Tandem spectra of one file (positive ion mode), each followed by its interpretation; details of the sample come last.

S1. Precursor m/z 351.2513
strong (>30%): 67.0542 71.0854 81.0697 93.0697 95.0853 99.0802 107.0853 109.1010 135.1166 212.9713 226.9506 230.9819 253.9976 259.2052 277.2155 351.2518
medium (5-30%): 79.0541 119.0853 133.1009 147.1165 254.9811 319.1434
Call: The ion is C21H35O4+. This scan alone may not settle the call. Confidence 0.93. It comes off at 315 s.
Annotated peaks: 67.0542 = C5H7+; 71.0854 = C5H11+; 79.0541 = C6H7+; 81.0697 = C6H9+; 93.0697 = C7H9+; 95.0853 = C7H11+; 99.0802 = C6H11O+; 107.0853 = C8H11+; 109.1010 = C8H13+; 119.0853 = C9H11+; 133.1009 = C10H13+; 135.1166 = C10H15+; 147.1165 = C11H15+; 259.2052 = C18H27O+ (C3H8O3 lost); 277.2155 = C18H29O2+ (C3H6O2 lost); 351.2518 = precursor

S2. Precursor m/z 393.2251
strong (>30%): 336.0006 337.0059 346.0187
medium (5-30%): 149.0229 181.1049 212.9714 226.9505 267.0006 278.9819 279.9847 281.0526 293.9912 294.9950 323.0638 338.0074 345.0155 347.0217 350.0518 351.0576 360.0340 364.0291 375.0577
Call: Best ion formula, uncertain: C22H33O6+. This scan alone may not settle the call. It comes off at 321 s.

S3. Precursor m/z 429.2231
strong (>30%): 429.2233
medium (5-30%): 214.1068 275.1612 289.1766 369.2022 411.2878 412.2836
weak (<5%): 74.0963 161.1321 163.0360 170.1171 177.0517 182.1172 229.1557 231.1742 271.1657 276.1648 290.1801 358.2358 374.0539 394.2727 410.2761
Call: Best ion formula, uncertain: C23H34NaO6+. This scan alone may not settle the call. Confidence 0.81. It comes off at 321 s.
Annotated peaks: 161.1321 = C12H17+; 163.0360 = C7H8NaO3+; 177.0517 = C8H10NaO3+; 229.1557 = C14H22NaO+; 231.1742 = C16H23O+; 271.1657 = C16H24NaO2+; 275.1612 = C15H24NaO3+; 289.1766 = C16H26NaO3+; 369.2022 = C21H30NaO4+ (C2H4O2 lost); 429.2233 = precursor

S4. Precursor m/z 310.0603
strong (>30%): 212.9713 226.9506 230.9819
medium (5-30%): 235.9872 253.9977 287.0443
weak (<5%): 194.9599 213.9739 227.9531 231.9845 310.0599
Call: Reads as inorganic or metal-containing ion. Confidence 0.80. It comes off at 315 s.

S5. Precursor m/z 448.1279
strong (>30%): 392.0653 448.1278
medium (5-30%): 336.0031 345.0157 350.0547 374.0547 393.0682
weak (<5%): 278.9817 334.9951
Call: Reads as metal adduct ion. Confidence 0.50. It comes off at 315 s.

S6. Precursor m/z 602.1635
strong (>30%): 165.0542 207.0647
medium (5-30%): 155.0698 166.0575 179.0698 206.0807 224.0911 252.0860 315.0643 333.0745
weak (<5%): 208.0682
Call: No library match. No confident formula. Small ions: 155.0698 C8H11O3+. It comes off at 312 s.

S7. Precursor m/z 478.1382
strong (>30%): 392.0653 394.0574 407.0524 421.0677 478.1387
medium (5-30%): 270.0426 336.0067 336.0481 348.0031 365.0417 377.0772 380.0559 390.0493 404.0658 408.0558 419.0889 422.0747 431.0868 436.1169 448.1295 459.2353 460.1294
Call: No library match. Formula candidates: C28H20N3O5+, score 0.62. Assuming C28H20N3O5+: assigned ions: 460.1294 C28H18N3O4+, 448.1295 C27H18N3O4+, 436.1169 C27H18NO5+. Precursor loses C4H8 to 422.0747. It comes off at 308 s.

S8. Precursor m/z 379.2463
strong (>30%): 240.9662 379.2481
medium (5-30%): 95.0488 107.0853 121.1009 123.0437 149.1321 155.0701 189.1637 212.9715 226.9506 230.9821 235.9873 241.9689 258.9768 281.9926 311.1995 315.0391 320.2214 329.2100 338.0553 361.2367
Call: Best ion formula, uncertain: C22H35O5+. This scan alone may not settle the call. Some main peaks are unassigned, so the spectrum may be mixed. It comes off at 323 s.

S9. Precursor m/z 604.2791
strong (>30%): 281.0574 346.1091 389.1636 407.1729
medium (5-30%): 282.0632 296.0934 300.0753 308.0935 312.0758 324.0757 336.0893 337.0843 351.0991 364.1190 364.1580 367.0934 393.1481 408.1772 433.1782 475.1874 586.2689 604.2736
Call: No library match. No confident formula. Precursor loses H2O to 586.2689. It comes off at 318 s.

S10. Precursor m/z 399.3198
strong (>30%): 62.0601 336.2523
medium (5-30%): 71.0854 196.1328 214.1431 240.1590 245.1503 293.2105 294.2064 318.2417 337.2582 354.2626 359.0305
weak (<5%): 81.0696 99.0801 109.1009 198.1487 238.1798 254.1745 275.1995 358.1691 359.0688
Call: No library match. Formula candidates: C22H43N2O4+, score 0.08. Small ions: 71.0854 C5H11+, 62.0601 C2H8NO+. It comes off at 319 s.

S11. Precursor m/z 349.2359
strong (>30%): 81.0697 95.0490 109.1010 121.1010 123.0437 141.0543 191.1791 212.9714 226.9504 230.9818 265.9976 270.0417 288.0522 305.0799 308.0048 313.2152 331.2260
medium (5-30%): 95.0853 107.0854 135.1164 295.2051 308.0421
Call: Likely formula C21H32O4 ([M+H]+, ion C21H33O4+). It comes off at 309 s.

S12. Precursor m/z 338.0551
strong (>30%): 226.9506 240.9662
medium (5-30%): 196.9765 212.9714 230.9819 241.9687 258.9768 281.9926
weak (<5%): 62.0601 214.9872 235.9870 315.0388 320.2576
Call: Reads as inorganic or metal-containing ion. Confidence 0.80. It comes off at 311 s.

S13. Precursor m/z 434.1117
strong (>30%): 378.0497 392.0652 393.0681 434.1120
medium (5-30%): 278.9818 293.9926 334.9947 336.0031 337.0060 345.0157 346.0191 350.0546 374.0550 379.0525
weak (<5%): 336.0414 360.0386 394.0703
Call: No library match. No confident formula. Precursor loses C3H6 to 392.0652, C4H8 to 378.0497. It comes off at 322 s.

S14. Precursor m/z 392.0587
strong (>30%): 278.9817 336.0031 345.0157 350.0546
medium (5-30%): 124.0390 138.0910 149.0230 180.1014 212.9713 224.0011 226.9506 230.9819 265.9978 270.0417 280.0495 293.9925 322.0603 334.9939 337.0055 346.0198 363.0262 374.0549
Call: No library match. No confident formula. Small ions: 138.0910 C8H12NO+, 124.0390 C6H6NO2+. It comes off at 314 s.

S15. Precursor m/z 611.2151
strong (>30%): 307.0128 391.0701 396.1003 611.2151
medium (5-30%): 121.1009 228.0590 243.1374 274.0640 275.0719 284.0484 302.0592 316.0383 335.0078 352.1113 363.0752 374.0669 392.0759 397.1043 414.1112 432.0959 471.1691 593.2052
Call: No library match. Formula candidates: C30H35N4O8S+, score 0.09. Precursor loses H2O to 593.2052. Small ions: 121.1009 C9H13+. It comes off at 320 s.

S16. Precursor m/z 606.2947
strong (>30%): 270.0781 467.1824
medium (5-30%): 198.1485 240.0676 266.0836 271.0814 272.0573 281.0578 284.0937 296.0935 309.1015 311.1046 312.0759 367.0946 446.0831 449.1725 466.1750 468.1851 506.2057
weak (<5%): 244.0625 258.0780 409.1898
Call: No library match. Formula candidates: C37H40N3O5+, score 0.15. It comes off at 306 s.

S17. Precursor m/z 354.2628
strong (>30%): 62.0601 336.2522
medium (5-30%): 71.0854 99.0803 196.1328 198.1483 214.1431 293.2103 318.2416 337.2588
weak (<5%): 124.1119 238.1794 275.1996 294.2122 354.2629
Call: Tentatively the lipid NAE 18:3;O2 (C20H35NO4, [M+H]+). Confidence 0.79. It comes off at 318 s.
Annotated peaks: 62.0601 = C2H8NO+; 71.0854 = C5H11+; 99.0803 = C6H11O+; 196.1328 = C11H18NO2+; 198.1483 = C11H20NO2+; 214.1431 = C11H20NO3+; 238.1794 = C14H24NO2+; 275.1996 = C18H27O2+ (C2H9NO2 lost); 293.2103 = C18H29O3+ (C2H7NO lost); 318.2416 = C20H32NO2+ (2 H2O lost); 336.2522 = C20H34NO3+ (H2O lost); 354.2629 = precursor

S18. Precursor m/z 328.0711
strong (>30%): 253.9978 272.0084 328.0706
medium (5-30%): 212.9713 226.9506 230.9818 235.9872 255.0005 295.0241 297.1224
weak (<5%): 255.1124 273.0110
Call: Likely iron adduct ion: FeC12H20N2O5+. Confidence 0.50. It comes off at 307 s.

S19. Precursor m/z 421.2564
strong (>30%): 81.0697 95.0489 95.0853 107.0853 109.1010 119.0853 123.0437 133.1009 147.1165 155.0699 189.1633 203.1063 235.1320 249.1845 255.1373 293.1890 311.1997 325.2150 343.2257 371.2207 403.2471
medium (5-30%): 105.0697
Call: Likely formula C24H36O6 ([M+H]+, ion C24H37O6+). Confidence 0.76. It comes off at 320 s.
Annotated peaks: 81.0697 = C6H9+; 95.0489 = C6H7O+; 95.0853 = C7H11+; 105.0697 = C8H9+; 107.0853 = C8H11+; 109.1010 = C8H13+; 119.0853 = C9H11+; 123.0437 = C7H7O2+; 133.1009 = C10H13+; 147.1165 = C11H15+; 155.0699 = C8H11O3+; 189.1633 = C14H21+; 203.1063 = C13H15O2+; 235.1320 = C14H19O3+; 249.1845 = C16H25O2+; 293.1890 = C21H25O+; 311.1997 = C21H27O2+; 325.2150 = C22H29O2+ (C2H8O4 lost); 343.2257 = C22H31O3+ (C2H6O3 lost); 371.2207 = C23H31O4+ (CH6O2 lost); 403.2471 = C24H35O5+ (H2O lost)

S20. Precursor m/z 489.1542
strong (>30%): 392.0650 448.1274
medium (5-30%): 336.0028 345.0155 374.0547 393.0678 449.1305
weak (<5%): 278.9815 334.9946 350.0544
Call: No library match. No confident formula. It comes off at 318 s.

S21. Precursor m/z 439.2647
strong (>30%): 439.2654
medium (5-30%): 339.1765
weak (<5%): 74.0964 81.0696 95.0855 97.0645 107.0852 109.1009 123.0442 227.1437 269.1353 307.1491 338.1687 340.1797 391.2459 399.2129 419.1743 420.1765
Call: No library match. No confident formula. Small ions: 81.0696 C6H9+, 74.0964 C4H12N+. It comes off at 313 s.

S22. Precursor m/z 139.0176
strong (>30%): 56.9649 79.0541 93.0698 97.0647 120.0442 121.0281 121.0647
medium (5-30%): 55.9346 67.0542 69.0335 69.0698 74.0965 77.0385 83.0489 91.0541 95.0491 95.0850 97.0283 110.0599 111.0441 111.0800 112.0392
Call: Likely calcium adduct ion: CaC4H7N2O+. This scan alone may not settle the call. Confidence 0.77. It comes off at 310 s.

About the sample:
Acquired on: Q Exactive
Study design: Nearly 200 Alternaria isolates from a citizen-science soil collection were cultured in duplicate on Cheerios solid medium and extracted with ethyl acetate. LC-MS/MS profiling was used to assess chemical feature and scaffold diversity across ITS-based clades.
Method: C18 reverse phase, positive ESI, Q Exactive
Material: altertoxin II
Run type: standard
Extract: ethyl acetate
Title: Chemical and Genetic Fungal Diversity
MassIVE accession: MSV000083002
